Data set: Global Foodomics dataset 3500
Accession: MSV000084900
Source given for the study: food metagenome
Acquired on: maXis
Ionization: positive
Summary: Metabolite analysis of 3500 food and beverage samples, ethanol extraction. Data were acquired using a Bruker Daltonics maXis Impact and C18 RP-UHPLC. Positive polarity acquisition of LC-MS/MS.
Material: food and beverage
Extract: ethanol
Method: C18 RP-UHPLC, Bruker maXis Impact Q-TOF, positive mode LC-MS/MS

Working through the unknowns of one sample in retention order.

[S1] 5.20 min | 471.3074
84.0820:7[C5H10N+] 102.0922:100[C5H12NO+] 103.0953:7 123.1186:33 124.1231:4 128.1065:7[C7H14NO+] 184.1690:6 202.1065:6 302.1932:6 424.3118:5 471.3064:50[C24H43N2O7+ (precursor)]
-> Ion formula probably C24H43N2O7+. A better scan would help confirm this.

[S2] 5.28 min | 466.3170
158.0810:22[C7H12NO3+] 159.1177:11[C12H15+] 185.1347:7 199.1512:15 209.1344:18 211.1489:8[C16H19+] 213.1650:22[C16H21+] 225.1637:7[C17H21+] 227.1423:20 227.1790:9 229.1599:8[C16H21O+] 241.1984:7 293.2279:6 295.2430:10 319.2405:34 320.2480:9 337.2541:78[C24H33O+] 338.2596:18 412.2852:100[C26H38NO3+ loss of 3 H2O] 413.2889:34 414.2910:6 430.2974:7[C26H40NO4+ loss of 2 H2O]
-> Tentatively glycocholic acid, CC(CCC(=O)NCC(=O)O)C1CCC2C3C(O)CC4CC(O)CCC4(C)C3CC(O)C12C (C26H43NO6, [M+H]+). A better scan would help confirm this.
Possible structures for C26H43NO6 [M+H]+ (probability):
  glycocholic acid, CC(CCC(=O)NCC(=O)O)C1CCC2C3C(O)CC4CC(O)CCC4(C)C3CC(O)C12C, p=68%
  CC(CCC(=O)NCC(=O)O)C1CCC2C3(O)CCC4CC(O)CCC4(C)C3CC(O)C12C, p=5%
  none of these, p=27%

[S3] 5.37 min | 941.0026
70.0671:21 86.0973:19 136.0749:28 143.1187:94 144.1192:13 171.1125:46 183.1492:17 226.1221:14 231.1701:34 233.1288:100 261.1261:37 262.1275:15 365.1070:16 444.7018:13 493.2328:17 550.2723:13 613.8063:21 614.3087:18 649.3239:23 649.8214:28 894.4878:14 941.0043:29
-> Small ions: 143.1187 C7H15N2O+, 86.0973 C5H12N+.

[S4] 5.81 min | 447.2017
105.0717:4 119.0850:6[C9H11+] 123.0764:3 133.0654:100[C9H9O+] 134.0691:12 135.0799:6 147.0659:5[C6H11O4+] 149.0594:5[C9H9O2+] 202.1077:4
-> Tentatively epiyangambin, COc1cc(C2OCC3C(c4cc(OC)c(OC)c(OC)c4)OCC23)cc(OC)c1OC (C24H30O8, [M+H]+). A better scan would help confirm this.
Possible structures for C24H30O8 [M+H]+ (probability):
  epiyangambin, COc1cc(C2OCC3C(c4cc(OC)c(OC)c(OC)c4)OCC23)cc(OC)c1OC, p=54%
  none of these, p=46%

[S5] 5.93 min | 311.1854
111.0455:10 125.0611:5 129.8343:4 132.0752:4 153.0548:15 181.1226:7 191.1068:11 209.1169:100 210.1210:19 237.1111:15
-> C17H27O5+; most likely C17H26O5 as [M+H]+. No structure assigned.

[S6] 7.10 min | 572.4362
85.1031:7 89.0602:51[C4H9O2+] 90.0640:12 117.0935:8 133.0861:100[C6H13O3+] 141.1617:14 177.1126:39[C8H17O4+] 185.1901:21[C12H25O+] 221.1366:12 229.2185:10 273.2408:7 365.0965:11 415.2525:11 555.4150:15 572.4371:14[C28H62NO10+ (precursor)]
-> [M+NH4]+ of C28H58O10; a weak lead is CCCCCCCCCCOCCOCCOCCOCCOCCOCCOCCOCCOCCO or something close to it.
Possible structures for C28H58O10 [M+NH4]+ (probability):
  CCCCCCCCCCOCCOCCOCCOCCOCCOCCOCCOCCOCCO, p=54%
  CC(C)CCCCCCCOCCOCCOCCOCCOCCOCCOCCOCCOCCO, p=4%
  none of these, p=42%

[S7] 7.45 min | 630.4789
87.0467:12 89.0610:63[C4H9O2+] 117.0933:12 133.0865:100[C6H13O3+] 155.1809:9[C11H23+] 177.1114:53 199.2046:9 221.1363:12 243.2297:25 287.2593:16[C17H35O3+] 365.1042:18 459.2765:13 613.4546:27[C31H65O11+ loss of NH3] 614.4559:14 630.4823:31[C31H68NO11+ (precursor)]
-> Ion formula probably C31H68NO11+. The call may need more than this one scan.
Possible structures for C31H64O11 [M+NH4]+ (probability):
  CCCCCCCCCCCOCCOCCOCCOCCOCCOCCOCCOCCOCCOCCO, p=28%
  none of these, p=72%

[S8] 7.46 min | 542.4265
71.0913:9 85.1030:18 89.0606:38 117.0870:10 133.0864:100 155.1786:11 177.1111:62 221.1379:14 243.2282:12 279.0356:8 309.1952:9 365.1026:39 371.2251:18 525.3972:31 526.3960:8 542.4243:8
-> Ion formula C27H60NO9+; adduct and structure open. A better scan would help confirm this.

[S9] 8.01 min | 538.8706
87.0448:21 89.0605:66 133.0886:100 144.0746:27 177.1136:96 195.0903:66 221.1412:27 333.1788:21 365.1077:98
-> Small ions: 89.0605 C4H9O2+, 87.0448 C4H7O2+.

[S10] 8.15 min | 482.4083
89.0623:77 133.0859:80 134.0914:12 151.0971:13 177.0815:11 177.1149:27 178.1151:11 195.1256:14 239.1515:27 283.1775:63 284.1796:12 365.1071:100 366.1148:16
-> Ion formula probably C25H56NO7+. A better scan would help confirm this. Much of the strong signal is not assigned to this ion.

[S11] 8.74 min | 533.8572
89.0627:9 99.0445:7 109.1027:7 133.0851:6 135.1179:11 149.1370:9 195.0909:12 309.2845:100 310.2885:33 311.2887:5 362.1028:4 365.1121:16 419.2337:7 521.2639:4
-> Small ions: 135.1179 C10H15+, 99.0445 C5H7O2+.

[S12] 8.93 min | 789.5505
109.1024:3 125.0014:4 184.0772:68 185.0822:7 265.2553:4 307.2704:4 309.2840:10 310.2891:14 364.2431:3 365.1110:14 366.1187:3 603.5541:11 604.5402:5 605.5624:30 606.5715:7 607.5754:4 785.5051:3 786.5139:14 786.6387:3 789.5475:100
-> Ion formula probably C42H79NO10P+. What was isolated is the M+1 isotope of that ion.

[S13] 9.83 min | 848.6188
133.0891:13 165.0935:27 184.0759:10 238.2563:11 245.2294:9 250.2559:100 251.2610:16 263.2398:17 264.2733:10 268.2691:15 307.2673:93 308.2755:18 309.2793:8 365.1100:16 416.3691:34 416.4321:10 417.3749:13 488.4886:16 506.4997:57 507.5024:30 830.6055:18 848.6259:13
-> Ion formula probably C49H87NO8P+. A better scan would help confirm this. Much of the strong signal is not assigned to this ion.

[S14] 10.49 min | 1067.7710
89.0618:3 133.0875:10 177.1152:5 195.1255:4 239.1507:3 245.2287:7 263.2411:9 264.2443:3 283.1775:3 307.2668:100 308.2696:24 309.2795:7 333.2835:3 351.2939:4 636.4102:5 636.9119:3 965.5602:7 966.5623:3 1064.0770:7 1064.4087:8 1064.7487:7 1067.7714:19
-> Ion formula probably C62H108NaO12+. This ion alone may not settle the call. Much of the strong signal is not assigned to this ion.

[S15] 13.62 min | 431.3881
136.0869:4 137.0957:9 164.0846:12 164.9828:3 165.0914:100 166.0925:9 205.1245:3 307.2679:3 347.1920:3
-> Candidate ion formulas, none certain: C29H51O2+ (score 0.32, explains 35%).
